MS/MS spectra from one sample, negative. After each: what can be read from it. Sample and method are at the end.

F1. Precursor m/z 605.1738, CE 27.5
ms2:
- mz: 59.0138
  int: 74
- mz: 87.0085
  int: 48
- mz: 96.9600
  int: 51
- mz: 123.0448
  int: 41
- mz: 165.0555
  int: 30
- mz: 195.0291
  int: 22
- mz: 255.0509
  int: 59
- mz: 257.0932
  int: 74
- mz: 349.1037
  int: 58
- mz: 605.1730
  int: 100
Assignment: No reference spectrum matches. No formula scored well. Low-mass fragments fit 87.0085 C3H3O3-, 59.0138 C2H3O2-.

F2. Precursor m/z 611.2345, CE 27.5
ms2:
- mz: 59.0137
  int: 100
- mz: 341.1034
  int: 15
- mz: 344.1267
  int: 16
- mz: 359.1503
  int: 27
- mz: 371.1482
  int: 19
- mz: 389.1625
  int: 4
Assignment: [M+CH3COO]- of C27H36O12; a weak lead is COc1cc(C2Oc3c(OC)cc(CCCOC4OC(CO)C(O)C(O)C4O)cc3C2CO)cc(OC)c1O or something close to it. Estimated probability 0.50.
Annotated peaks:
- m/z 59.0137 C2H3O2-
- m/z 341.1034 C19H17O6-
- m/z 344.1267 C19H20O6-•
- m/z 359.1503 C20H23O6-
- m/z 389.1625 C21H25O7-

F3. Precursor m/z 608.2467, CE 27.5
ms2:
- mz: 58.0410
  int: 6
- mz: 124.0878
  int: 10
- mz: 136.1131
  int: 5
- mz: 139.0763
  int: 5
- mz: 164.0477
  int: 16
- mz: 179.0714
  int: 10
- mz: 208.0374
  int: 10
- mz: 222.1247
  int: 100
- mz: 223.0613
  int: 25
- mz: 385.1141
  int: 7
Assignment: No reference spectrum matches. Candidate ion formulas, none certain: C28H38N3O12- 0.46. Low-mass fragments fit 124.0878 C6H10N3-.

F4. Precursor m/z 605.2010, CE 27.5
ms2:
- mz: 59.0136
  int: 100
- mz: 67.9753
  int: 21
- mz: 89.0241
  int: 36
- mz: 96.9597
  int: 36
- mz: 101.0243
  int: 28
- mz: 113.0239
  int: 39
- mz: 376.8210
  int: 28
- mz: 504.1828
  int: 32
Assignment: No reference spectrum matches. No formula scored well. Low-mass fragments fit 101.0243 C4H5O3-, 89.0241 C3H5O3-, 59.0136 C2H3O2-.

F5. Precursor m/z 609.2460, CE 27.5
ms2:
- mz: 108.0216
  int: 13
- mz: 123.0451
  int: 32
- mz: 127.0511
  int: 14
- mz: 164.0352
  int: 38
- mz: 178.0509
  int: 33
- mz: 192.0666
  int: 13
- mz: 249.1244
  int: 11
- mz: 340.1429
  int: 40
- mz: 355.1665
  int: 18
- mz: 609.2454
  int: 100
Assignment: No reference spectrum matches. Candidate ion formulas, none certain: C32H37N2O10- 0.67. The first would be C32H38N2O10 as [M-H]-. Under C32H37N2O10-: fragment formulas: 355.1665 C20H23N2O4-, 249.1244 C13H17N2O3-, 192.0666 C10H10NO3-, 178.0509 C9H8NO3-, 164.0352 C8H6NO3-, 127.0511 C5H7N2O2-, 123.0451 C7H7O2-.

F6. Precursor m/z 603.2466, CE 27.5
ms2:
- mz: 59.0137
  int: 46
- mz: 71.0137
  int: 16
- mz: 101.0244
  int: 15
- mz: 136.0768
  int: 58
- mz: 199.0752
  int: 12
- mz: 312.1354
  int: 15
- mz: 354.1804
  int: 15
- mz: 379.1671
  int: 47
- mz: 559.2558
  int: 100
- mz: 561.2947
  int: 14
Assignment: Likely formula C32H36N4O8 ([M-H]-, ion C32H35N4O8-). Estimated probability 0.78.
Annotated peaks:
- m/z 59.0137 C2H3O2-
- m/z 71.0137 C3H3O2-
- m/z 101.0244 C4H5O3-
- m/z 136.0768 C8H10NO-
- m/z 199.0752 C11H9N3O-•
- m/z 312.1354 C17H18N3O3-
- m/z 354.1804 C17H26N2O6-•
- m/z 379.1671 C22H23N2O4-
- m/z 559.2558 C31H35N4O6- (loss of CO2)

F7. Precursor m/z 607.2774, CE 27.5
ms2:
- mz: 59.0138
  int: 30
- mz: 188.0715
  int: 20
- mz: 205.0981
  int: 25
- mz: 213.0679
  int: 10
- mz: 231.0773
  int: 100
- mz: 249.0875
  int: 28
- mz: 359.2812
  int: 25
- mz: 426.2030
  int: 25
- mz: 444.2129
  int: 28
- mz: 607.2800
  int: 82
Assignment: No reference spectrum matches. No formula scored well. Low-mass fragments fit 59.0138 C2H3O2-.

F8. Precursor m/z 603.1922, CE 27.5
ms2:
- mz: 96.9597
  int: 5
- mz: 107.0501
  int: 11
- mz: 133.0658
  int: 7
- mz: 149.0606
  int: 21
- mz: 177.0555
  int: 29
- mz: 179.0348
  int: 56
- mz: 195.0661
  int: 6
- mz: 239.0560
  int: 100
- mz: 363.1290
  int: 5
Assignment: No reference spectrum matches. Candidate ion formulas, none certain: C26H35O16- 0.75. The first would be C26H36O16 as [M-H]-. Under C26H35O16-: fragment formulas: 239.0560 C11H11O6-, 195.0661 C10H11O4-, 179.0348 C9H7O4-, 177.0555 C10H9O3-, 149.0606 C9H9O2-, 133.0658 C9H9O-, 107.0501 C7H7O-.

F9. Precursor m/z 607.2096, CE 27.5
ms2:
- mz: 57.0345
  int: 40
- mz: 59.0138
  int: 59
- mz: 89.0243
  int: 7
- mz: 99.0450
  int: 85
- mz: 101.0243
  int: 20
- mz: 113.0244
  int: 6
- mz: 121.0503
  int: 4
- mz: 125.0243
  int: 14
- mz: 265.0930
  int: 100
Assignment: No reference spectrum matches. Candidate ion formulas, none certain: C23H35N4O15- 0.12. Low-mass fragments fit 125.0243 C6H5O3-, 113.0244 C5H5O3-, 101.0243 C4H5O3-, 99.0450 C5H7O2-, 89.0243 C3H5O3-, 59.0138 C2H3O2-, 57.0345 C3H5O-.

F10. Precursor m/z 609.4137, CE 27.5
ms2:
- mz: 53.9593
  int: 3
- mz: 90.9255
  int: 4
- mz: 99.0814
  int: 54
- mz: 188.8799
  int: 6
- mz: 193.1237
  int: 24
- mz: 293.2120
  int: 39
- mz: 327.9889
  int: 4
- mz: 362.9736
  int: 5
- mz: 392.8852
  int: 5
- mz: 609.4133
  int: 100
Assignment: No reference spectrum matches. Candidate ion formulas, none certain: C33H57N2O8- 0.13. Low-mass fragments fit 99.0814 C6H11O-.

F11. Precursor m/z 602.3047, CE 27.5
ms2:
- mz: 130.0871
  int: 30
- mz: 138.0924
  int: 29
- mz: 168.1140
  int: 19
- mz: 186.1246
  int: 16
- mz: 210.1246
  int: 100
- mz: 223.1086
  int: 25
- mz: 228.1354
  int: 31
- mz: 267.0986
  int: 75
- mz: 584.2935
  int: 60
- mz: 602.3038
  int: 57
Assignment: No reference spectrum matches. Candidate ion formulas, none certain: C26H44N5O11- 0.38. Precursor loses H2O to 584.2935. Low-mass fragments fit 168.1140 C8H14N3O-, 138.0924 C8H12NO-.

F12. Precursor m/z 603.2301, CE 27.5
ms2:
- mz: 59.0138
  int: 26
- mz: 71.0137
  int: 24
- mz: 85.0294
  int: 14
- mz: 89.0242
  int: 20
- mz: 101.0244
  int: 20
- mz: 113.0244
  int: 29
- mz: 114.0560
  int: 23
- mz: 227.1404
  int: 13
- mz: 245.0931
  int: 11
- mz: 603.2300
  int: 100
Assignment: Likely formula C27H40O15 ([M-H]-, ion C27H39O15-). Estimated probability 0.76.
Annotated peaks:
- m/z 59.0138 C2H3O2-
- m/z 71.0137 C3H3O2-
- m/z 85.0294 C4H5O2-
- m/z 89.0242 C3H5O3-
- m/z 101.0244 C4H5O3-
- m/z 113.0244 C5H5O3-
- m/z 603.2300 C27H39O15- (precursor)

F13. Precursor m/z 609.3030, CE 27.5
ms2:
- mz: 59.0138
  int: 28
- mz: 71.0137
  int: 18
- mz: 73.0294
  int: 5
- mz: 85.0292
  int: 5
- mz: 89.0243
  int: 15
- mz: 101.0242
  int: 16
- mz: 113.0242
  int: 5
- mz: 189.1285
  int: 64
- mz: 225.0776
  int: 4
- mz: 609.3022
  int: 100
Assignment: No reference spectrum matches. No formula scored well. Low-mass fragments fit 113.0242 C5H5O3-, 101.0242 C4H5O3-, 89.0243 C3H5O3-, 85.0292 C4H5O2-, 73.0294 C3H5O2-, 71.0137 C3H3O2-, 59.0138 C2H3O2-.

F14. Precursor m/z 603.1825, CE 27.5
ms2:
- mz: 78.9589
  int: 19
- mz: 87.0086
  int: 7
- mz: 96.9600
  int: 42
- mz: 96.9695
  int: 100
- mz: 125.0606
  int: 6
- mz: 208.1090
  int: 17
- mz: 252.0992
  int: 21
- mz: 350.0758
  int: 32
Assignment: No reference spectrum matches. No formula scored well. Low-mass fragments fit 125.0606 C7H9O2-, 87.0086 C3H3O3-.

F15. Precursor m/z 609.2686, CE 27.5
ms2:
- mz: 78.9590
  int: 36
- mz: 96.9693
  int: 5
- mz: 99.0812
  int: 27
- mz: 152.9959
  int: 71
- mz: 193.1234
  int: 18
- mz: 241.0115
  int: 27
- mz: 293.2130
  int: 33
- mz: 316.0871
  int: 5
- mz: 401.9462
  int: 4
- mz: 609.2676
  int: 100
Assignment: A weak lead: LPI 18:3;O, C27H47O13P, [M-H]-. Estimated probability 0.77.
Annotated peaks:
- m/z 78.9590 O3P-
- m/z 96.9693 H2O4P-
- m/z 99.0812 C6H11O-
- m/z 152.9959 C3H6O5P-
- m/z 193.1234 C12H17O2-
- m/z 241.0115 C6H10O8P-
- m/z 293.2130 C18H29O3-
- m/z 609.2676 C27H46O13P- (precursor)

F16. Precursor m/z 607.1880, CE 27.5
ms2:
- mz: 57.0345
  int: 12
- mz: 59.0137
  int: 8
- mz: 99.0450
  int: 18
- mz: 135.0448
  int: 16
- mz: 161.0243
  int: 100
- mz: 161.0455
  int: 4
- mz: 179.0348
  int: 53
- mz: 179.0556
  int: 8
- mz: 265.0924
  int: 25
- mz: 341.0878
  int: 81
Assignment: Tentative composition C25H35O17-. Estimated probability 0.88.
Annotated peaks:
- m/z 57.0345 C3H5O-
- m/z 59.0137 C2H3O2-
- m/z 99.0450 C5H7O2-
- m/z 135.0448 C8H7O2-
- m/z 161.0243 C9H5O3-
- m/z 161.0455 C6H9O5-
- m/z 179.0348 C9H7O4-
- m/z 179.0556 C6H11O6-
- m/z 265.0924 C10H17O8-
- m/z 341.0878 C15H17O9-

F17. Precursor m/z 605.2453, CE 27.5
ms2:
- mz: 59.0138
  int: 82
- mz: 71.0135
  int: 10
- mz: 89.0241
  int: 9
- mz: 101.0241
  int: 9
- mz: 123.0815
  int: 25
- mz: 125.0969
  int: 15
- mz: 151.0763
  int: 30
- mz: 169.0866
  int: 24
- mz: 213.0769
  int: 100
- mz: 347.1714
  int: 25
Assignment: Tentative composition C27H41O15-. Estimated probability 0.78.
Annotated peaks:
- m/z 59.0138 C2H3O2-
- m/z 71.0135 C3H3O2-
- m/z 89.0241 C3H5O3-
- m/z 101.0241 C4H5O3-
- m/z 123.0815 C8H11O-
- m/z 125.0969 C8H13O-
- m/z 151.0763 C9H11O2-
- m/z 169.0866 C9H13O3-
- m/z 213.0769 C10H13O5-
- m/z 347.1714 C16H27O8-

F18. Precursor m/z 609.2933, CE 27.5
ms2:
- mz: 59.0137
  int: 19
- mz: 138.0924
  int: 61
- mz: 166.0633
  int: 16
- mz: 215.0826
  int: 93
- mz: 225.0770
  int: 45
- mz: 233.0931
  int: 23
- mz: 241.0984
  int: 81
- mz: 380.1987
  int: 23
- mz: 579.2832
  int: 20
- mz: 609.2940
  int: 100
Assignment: Tentative composition C32H41N4O8-. Estimated probability 0.51.
Annotated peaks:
- m/z 59.0137 C2H3O2-
- m/z 138.0924 C8H12NO-
- m/z 166.0633 C7H8N3O2-
- m/z 215.0826 C12H11N2O2-
- m/z 225.0770 C11H13O5-
- m/z 233.0931 C12H13N2O3-
- m/z 241.0984 C14H13N2O2-
- m/z 380.1987 C22H26N3O3-
- m/z 579.2832 C31H39N4O7- (loss of CH2O)
- m/z 609.2940 C32H41N4O8- (precursor)

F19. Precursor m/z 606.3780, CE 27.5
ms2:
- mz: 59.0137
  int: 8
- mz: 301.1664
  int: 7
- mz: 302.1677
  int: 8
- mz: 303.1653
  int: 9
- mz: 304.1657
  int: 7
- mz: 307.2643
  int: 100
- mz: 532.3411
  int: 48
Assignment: A weak lead: LPC 20:2, C28H54NO7P, [M+CH3COO]-. Estimated probability 0.65.
Annotated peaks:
- m/z 59.0137 C2H3O2-
- m/z 301.1664 C15H25O6-
- m/z 307.2643 C20H35O2-
- m/z 532.3411 C27H51NO7P- (loss of C3H6O2)

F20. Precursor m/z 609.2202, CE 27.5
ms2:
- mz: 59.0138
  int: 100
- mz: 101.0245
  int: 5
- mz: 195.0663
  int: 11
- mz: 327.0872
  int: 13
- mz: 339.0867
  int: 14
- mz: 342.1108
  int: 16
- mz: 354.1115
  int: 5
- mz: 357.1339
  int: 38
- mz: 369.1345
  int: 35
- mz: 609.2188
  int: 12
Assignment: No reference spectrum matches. Candidate ion formulas, none certain: C30H33N4O10- 0.13. Low-mass fragments fit 59.0138 C2H3O2-.

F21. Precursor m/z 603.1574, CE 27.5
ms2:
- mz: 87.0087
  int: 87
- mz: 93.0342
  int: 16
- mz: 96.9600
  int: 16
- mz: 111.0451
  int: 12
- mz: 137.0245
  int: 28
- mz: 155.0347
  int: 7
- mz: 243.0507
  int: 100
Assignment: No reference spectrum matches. No formula scored well. Low-mass fragments fit 111.0451 C6H7O2-, 87.0087 C3H3O3-.

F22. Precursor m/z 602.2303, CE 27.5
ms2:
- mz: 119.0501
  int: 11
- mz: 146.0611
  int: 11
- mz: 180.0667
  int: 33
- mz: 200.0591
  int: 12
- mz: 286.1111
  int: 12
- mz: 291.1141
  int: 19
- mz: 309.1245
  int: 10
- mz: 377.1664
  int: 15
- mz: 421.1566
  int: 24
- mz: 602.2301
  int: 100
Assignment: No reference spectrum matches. Candidate ion formulas, none certain: C36H32N3O6- 0.62. The first would be C36H33N3O6 as [M-H]-. Under C36H32N3O6-: main product ions: 421.1566 C27H21N2O3-, 377.1664 C26H21N2O-, 309.1245 C18H17N2O3-, 291.1141 C18H15N2O2-, 180.0667 C9H10NO3-, 146.0611 C9H8NO-, 119.0501 C8H7O-.

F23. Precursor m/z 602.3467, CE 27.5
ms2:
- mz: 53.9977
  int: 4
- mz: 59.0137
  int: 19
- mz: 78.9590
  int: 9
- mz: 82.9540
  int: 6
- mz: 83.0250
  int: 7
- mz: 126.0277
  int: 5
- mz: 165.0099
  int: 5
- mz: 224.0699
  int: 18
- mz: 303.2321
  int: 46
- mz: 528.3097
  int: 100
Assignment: Likely the lipid LPC 20:4 (C28H50NO7P, [M+CH3COO]-). Estimated probability 0.77.
Annotated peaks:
- m/z 53.9977 C2NO-
- m/z 59.0137 C2H3O2-
- m/z 78.9590 O3P-
- m/z 224.0699 C7H15NO5P-
- m/z 528.3097 C27H47NO7P- (loss of C3H6O2)

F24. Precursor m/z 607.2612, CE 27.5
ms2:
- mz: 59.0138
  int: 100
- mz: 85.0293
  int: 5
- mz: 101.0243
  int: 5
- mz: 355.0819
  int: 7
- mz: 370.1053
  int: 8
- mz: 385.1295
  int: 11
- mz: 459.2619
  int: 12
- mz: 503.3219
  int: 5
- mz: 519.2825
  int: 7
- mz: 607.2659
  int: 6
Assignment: Tentative composition C27H43O15-. Estimated probability 0.84.
Annotated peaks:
- m/z 59.0138 C2H3O2-
- m/z 85.0293 C4H5O2-
- m/z 101.0243 C4H5O3-
- m/z 459.2619 C23H39O9-
- m/z 519.2825 C25H43O11- (loss of C2O4)
- m/z 607.2659 C27H43O15- (precursor)

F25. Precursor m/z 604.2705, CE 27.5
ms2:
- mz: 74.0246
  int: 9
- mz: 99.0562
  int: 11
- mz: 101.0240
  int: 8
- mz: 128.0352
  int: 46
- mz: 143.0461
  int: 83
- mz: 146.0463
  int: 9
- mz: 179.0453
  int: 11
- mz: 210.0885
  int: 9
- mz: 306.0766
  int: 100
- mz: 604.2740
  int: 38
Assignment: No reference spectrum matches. Candidate ion formulas, none certain: C30H42N3O8S- 0.24. Low-mass fragments fit 146.0463 C5H8NO4-, 143.0461 C5H7N2O3-, 128.0352 C5H6NO3-, 99.0562 C4H7N2O-, 74.0246 C2H4NO2-.

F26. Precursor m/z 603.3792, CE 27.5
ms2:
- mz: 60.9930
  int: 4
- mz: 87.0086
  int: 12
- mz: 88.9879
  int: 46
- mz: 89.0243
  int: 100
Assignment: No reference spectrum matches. No formula scored well. Low-mass fragments fit 89.0243 C3H5O3-, 87.0086 C3H3O3-.

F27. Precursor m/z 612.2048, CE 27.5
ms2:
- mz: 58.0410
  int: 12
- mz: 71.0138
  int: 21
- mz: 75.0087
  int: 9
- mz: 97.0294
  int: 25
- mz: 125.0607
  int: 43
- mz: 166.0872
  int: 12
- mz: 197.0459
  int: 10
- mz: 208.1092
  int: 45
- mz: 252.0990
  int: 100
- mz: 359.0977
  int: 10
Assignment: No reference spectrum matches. Candidate ion formulas, none certain: C26H34N3O14- 0.14. Low-mass fragments fit 125.0607 C7H9O2-, 97.0294 C5H5O2-, 75.0087 C2H3O3-, 71.0138 C3H3O2-.

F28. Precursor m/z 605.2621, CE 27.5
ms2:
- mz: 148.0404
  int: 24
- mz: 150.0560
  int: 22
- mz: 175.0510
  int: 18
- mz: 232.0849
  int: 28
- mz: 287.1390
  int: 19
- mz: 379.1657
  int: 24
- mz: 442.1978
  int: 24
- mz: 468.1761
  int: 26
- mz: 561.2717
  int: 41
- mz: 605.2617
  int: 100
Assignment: Tentative composition C32H37N4O8-. Estimated probability 0.58.
Annotated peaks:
- m/z 148.0404 C8H6NO2-
- m/z 150.0560 C8H8NO2-
- m/z 175.0510 C9H7N2O2-
- m/z 232.0849 C12H12N2O3-•
- m/z 379.1657 C22H23N2O4-
- m/z 442.1978 C23H28N3O6-
- m/z 561.2717 C31H37N4O6- (loss of CO2)
- m/z 605.2617 C32H37N4O8- (precursor)

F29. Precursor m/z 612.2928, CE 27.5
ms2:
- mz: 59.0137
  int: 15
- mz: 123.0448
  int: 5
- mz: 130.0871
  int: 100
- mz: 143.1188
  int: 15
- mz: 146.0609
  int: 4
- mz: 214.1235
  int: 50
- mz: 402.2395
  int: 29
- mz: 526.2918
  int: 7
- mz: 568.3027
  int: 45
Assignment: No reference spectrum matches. Candidate ion formulas, none certain: C32H42N3O9- 0.40. Precursor loses CO2 to 568.3027. Low-mass fragments fit 143.1188 C7H15N2O-, 130.0871 C6H12NO2-, 59.0137 C2H3O2-.

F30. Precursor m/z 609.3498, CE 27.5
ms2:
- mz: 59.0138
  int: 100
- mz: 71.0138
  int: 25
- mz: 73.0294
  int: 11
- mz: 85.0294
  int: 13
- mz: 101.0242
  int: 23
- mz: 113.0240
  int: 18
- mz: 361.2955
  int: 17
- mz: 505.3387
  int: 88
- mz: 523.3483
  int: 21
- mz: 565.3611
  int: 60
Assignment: Likely formula C29H54O13 ([M-H]-, ion C29H53O13-). Estimated probability 0.85.
Annotated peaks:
- m/z 59.0138 C2H3O2-
- m/z 71.0138 C3H3O2-
- m/z 73.0294 C3H5O2-
- m/z 85.0294 C4H5O2-
- m/z 101.0242 C4H5O3-
- m/z 113.0240 C5H5O3-
- m/z 361.2955 C20H41O5-
- m/z 505.3387 C26H49O9-
- m/z 523.3483 C26H51O10- (loss of C3H2O3)
- m/z 565.3611 C28H53O11- (loss of CO2)

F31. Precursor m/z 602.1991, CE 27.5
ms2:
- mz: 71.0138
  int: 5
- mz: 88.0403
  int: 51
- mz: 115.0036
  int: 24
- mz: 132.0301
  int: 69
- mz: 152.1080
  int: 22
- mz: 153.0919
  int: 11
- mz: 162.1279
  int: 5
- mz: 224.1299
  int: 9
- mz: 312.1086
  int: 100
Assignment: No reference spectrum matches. Candidate ion formulas, none certain: C28H32N3O12- 0.38. Low-mass fragments fit 152.1080 C9H14NO-, 115.0036 C4H3O4-, 88.0403 C3H6NO2-, 71.0138 C3H3O2-.

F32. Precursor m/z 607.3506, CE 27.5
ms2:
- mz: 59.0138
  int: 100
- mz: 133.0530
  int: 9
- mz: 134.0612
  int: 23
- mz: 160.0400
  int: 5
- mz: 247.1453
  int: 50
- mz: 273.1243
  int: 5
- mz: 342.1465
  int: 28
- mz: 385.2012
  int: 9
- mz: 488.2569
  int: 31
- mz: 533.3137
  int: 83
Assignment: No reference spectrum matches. Candidate ion formulas, none certain: C34H47N4O6- 0.11. Low-mass fragments fit 59.0138 C2H3O2-.

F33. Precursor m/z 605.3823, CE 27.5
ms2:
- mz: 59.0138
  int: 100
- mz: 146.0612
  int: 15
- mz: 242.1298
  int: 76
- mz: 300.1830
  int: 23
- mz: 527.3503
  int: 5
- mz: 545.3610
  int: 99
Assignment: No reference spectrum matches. No formula scored well. Precursor loses C2H4O2 to 545.3610. Low-mass fragments fit 59.0138 C2H3O2-.

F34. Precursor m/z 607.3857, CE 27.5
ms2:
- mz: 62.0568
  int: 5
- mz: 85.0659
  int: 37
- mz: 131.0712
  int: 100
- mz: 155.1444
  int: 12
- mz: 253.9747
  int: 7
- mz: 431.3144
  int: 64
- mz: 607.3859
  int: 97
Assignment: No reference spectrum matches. No formula scored well. Low-mass fragments fit 155.1444 C10H19O-, 131.0712 C6H11O3-, 85.0659 C5H9O-.

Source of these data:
Species named by the depositors: Selaginella moellendorffii
Acquired on: Q Exactive
Dataset: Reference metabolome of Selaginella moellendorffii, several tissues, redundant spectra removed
